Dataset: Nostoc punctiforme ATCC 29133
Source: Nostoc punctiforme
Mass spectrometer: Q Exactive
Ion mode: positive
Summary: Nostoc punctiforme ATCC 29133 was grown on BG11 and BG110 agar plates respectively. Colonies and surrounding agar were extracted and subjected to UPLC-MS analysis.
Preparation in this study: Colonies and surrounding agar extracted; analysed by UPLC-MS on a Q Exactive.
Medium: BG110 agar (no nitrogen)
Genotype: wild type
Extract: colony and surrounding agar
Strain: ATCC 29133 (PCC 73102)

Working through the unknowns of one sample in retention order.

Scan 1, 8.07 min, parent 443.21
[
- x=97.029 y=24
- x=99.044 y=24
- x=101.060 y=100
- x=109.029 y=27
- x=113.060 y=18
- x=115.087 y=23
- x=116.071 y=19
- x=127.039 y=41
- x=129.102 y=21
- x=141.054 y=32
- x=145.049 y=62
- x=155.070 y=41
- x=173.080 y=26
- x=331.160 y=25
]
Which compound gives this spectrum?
Low-mass fragments fit 116.071 C5H10NO2+, 115.087 C5H11N2O+, 113.060 C6H9O2+, 109.029 C6H5O2+, 101.060 C5H9O2+, 99.044 C5H7O2+, 97.029 C5H5O2+.

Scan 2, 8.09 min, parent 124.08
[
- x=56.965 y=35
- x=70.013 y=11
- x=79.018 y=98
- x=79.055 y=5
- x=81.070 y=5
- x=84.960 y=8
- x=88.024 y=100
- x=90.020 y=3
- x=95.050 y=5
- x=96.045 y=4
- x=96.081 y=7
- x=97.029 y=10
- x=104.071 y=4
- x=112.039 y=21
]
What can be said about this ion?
Unassigned.

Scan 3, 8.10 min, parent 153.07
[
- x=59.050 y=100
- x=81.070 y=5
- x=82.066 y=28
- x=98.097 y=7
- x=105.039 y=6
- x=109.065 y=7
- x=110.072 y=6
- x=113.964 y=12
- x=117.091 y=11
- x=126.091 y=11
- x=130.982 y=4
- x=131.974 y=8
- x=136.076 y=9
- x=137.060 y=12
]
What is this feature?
Low-mass fragments fit 59.050 C3H7O+.
